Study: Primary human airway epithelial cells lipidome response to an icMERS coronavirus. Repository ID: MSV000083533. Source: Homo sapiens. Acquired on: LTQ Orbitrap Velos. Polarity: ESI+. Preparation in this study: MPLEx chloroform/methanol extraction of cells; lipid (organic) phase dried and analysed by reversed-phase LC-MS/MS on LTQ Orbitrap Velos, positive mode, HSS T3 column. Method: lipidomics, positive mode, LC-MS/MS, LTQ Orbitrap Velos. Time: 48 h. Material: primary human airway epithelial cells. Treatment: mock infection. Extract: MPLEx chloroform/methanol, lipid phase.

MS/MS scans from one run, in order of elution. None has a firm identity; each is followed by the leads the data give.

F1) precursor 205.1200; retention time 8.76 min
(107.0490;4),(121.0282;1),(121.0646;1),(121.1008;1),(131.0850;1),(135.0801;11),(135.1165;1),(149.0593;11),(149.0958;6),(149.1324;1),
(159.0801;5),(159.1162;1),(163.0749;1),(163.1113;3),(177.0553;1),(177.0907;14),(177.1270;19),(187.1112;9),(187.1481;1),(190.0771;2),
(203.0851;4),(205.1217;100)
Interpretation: C13H17O2+; most likely C13H16O2 as [M+H]+. No structure assigned.
Peak formulas, by exact mass: 205.1217 precursor; 187.1112 C13H15O+ (H2O lost); 177.1270 C12H17O+ (CO lost); 177.0907 C11H13O2+ (C2H4 lost); 163.1113 C11H15O+ (C2H2O lost); 163.0749 C10H11O2+ (C3H6 lost); 159.1162 C12H15+ (CH2O2 lost); 159.0801 C11H11O+ (C2H6O lost); 149.1324 C11H17+ (C2O2 lost); 149.0958 C10H13O+ (C3H4O lost); 149.0593 C9H9O2+ (C4H8 lost); 135.1165 C10H15+ (C3H2O2 lost); 135.0801 C9H11O+ (C4H6O lost); 131.0850 C10H11+ (C3H6O2 lost); 121.1008 C9H13+ (C4H4O2 lost); 121.0646 C8H9O+ (C5H8O lost); 121.0282 C7H5O2+ (C6H12 lost); 107.0490 C7H7O+ (C6H10O lost)

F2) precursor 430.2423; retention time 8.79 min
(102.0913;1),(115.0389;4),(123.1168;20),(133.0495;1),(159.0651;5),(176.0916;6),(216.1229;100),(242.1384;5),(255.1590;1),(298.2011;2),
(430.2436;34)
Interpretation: [M+H]+ of C21H35NO8, probably COC(=O)CCC(=O)OCCN1C(C)(C)CC(OC(=O)CCC(=O)OC)CC1(C)C. Class: Carboxylic acids and derivatives.
Candidates for C21H35NO8 [M+H]+, with the chance of each: 0.77 COC(=O)CCC(=O)OCCN1C(C)(C)CC(OC(=O)CCC(=O)OC)CC1(C)C; 0.23 not listed
Peak formulas, by exact mass: 430.2436 precursor; 242.1384 C12H20NO4+; 216.1229 C10H18NO4+; 176.0916 C7H14NO4+; 159.0651 C7H11O4+ (piece *CCOC(=O)CCC(=O)OC); 123.1168 C9H15+

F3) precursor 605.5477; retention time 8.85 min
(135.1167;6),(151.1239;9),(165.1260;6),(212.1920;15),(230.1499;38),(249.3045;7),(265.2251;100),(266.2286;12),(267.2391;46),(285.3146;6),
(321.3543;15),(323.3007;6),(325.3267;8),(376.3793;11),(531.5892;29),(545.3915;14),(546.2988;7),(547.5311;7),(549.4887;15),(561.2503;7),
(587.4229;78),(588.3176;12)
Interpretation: Ion formula C39H73O4+; adduct and structure open. A better scan would help confirm this. Some main peaks are unassigned, so the spectrum may be mixed.

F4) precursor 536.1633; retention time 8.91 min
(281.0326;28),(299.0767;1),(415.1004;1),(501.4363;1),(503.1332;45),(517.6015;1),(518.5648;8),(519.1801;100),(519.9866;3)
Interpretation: Likely siloxane background ion. A better scan would help confirm this.

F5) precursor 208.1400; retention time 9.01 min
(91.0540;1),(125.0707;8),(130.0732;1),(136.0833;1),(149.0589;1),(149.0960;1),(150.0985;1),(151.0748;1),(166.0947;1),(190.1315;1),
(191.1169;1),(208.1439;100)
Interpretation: Unknown.

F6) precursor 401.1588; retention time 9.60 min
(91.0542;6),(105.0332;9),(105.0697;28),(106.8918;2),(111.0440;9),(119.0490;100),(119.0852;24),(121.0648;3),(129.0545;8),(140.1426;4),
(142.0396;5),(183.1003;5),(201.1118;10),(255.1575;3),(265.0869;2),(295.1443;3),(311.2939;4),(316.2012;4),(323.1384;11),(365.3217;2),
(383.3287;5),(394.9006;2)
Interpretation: Low-mass fragments fit 129.0545 C6H9O3+, 119.0852 C9H11+, 111.0440 C6H7O2+, 105.0697 C8H9+, 91.0542 C7H7+.

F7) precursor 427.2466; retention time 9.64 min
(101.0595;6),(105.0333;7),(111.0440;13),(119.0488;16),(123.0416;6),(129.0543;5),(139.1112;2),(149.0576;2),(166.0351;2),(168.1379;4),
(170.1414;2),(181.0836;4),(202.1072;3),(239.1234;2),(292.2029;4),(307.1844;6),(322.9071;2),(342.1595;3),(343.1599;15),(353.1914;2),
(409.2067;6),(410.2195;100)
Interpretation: Precursor loses NH3 to 410.2195. Low-mass fragments fit 111.0440 C6H7O2+.

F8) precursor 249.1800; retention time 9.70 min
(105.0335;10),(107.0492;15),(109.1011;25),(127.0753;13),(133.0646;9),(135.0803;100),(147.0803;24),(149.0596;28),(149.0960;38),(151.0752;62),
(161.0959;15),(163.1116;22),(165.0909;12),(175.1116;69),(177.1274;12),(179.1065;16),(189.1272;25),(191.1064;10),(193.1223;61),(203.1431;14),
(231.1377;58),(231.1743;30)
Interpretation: Unassigned.

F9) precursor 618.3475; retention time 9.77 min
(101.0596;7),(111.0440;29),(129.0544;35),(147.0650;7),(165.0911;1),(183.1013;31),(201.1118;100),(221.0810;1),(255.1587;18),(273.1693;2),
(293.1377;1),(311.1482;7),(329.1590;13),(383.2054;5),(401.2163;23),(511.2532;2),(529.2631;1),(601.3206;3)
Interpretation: [M+NH4]+ of C30H48O12, probably (AA-BD)3 cyclic, O=C1CCCCC(=O)OCCCCOC(=O)CCCCC(=O)OCCCCOC(=O)CCCCC(=O)OCCCCO1. Class: Carboxylic acids and derivatives.
Candidates for C30H48O12 [M+NH4]+, with the chance of each: 0.82 (AA-BD)3 cyclic, O=C1CCCCC(=O)OCCCCOC(=O)CCCCC(=O)OCCCCOC(=O)CCCCC(=O)OCCCCO1; 0.18 not listed
Peak formulas, by exact mass: 401.2163 C20H33O8+; 383.2054 C20H31O7+; 329.1590 C16H25O7+; 311.1482 C16H23O6+; 255.1587 C14H23O4+; 201.1118 C10H17O4+; 183.1013 C10H15O3+; 147.0650 C6H11O4+; 129.0544 C6H9O3+; 111.0440 C6H7O2+; 101.0596 C5H9O2+

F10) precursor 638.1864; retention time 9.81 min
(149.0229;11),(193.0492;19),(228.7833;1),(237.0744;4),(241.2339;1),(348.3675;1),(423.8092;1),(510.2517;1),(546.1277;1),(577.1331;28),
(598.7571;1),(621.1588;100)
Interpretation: Ion formula probably C32H32NO13+.
Peak formulas, by exact mass: 621.1588 C32H29O13+ (NH3 lost); 577.1331 C30H25O12+ (C2H7NO lost); 237.0744 C12H13O5+; 193.0492 C10H9O4+; 149.0229 C8H5O3+

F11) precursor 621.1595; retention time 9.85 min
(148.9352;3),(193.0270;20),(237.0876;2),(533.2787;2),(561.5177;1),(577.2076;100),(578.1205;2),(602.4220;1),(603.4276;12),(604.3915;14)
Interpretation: Ion formula probably C32H29O13+. Another ion of the same compound would help confirm this. Some main peaks are unassigned, so the spectrum may be mixed.

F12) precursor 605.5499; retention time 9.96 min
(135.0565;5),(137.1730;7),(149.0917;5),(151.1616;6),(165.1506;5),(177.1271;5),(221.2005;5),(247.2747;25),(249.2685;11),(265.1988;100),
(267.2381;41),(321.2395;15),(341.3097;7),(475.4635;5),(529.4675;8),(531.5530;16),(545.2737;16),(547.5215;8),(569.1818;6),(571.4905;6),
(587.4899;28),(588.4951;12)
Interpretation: Ion formula C39H73O4+; adduct and structure open. A better scan would help confirm this. Some main peaks are unassigned, so the spectrum may be mixed.

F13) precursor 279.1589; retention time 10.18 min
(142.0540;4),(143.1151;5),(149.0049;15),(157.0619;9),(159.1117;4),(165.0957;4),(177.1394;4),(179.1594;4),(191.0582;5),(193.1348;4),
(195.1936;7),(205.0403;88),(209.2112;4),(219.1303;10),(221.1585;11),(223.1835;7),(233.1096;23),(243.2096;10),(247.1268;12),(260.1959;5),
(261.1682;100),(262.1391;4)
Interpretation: Ion formula C16H23O4+; adduct and structure open. A better scan would help confirm this. Some main peaks are unassigned, so the spectrum may be mixed.

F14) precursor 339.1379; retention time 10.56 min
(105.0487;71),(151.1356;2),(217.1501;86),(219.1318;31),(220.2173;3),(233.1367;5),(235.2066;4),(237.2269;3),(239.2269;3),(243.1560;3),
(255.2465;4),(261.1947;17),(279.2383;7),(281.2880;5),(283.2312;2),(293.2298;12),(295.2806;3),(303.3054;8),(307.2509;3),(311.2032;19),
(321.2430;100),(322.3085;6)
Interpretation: Ion formula C24H19O2+; adduct and structure open. A better scan would help confirm this. Some main peaks are unassigned, so the spectrum may be mixed.

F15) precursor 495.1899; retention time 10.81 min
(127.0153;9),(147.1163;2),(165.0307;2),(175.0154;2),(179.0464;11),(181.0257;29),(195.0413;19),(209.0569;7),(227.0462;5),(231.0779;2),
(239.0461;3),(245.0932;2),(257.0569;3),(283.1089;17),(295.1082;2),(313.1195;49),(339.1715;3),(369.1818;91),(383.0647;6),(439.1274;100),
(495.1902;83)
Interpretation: Precursor loses C4H8 to 439.1274. Ranked ion formulas (unconfirmed): C21H37O9P2+ (score 0.61, explains 100%). If right, neutral C21H36O9P2, [M+H]+. Under C21H37O9P2+: peaks explained: 439.1274 C17H29O9P2+, 383.0647 C13H21O9P2+, 369.1818 C19H30O5P+, 313.1195 C15H22O5P+, 283.1089 C14H20O4P+, 227.0462 C10H12O4P+, 209.0569 C7H14O5P+, 195.0413 C6H12O5P+, 181.0257 C5H10O5P+, 179.0464 C6H12O4P+, 127.0153 C2H8O4P+.

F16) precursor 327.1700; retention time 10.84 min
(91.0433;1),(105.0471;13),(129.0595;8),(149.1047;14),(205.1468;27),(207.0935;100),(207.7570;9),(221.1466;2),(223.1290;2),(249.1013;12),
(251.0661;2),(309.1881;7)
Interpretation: Ion formula probably C19H23N2O3+.

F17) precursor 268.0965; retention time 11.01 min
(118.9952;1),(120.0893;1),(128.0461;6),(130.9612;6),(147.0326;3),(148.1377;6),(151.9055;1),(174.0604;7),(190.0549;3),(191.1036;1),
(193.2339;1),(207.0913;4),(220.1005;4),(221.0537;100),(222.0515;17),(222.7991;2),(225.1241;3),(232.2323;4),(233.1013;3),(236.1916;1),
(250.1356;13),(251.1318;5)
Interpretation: Ion formula probably C16H14NO3+. A better scan would help confirm this. Some main peaks are unassigned, so the spectrum may be mixed.

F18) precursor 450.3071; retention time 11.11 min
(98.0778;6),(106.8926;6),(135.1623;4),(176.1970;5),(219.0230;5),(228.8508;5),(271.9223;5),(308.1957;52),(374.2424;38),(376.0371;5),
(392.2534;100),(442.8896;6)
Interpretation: Unknown.

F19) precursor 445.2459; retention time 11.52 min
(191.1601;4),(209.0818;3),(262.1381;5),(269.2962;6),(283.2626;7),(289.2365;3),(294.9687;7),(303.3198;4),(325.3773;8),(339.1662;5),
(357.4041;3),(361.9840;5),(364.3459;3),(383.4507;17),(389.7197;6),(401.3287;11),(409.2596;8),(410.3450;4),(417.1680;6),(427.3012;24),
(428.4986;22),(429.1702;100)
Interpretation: Likely siloxane background ion. A better scan would help confirm this.

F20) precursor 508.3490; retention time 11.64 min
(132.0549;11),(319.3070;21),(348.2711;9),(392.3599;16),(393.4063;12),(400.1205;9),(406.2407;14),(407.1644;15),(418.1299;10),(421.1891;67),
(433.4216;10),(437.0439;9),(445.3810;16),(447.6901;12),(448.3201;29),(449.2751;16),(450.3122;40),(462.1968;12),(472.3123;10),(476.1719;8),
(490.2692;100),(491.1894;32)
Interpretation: Precursor loses C3H9N to 449.2751. Low-mass fragments fit 132.0549 C7H6N3+.

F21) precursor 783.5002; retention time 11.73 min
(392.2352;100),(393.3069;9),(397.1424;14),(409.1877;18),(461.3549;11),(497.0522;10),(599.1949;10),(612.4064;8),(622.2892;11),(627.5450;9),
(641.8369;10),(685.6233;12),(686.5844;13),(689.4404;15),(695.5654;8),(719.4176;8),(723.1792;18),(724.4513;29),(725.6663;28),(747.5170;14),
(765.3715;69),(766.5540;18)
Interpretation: Ion formula probably C44H72NaO10+.

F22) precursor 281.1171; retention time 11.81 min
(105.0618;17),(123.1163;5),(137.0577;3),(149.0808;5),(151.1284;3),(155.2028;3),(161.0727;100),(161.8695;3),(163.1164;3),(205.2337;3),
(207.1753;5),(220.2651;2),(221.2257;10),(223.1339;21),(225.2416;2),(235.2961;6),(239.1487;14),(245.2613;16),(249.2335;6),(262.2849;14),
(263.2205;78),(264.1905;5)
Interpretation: Ion formula C18H17O3+; adduct and structure open. A better scan would help confirm this. Some main peaks are unassigned, so the spectrum may be mixed.
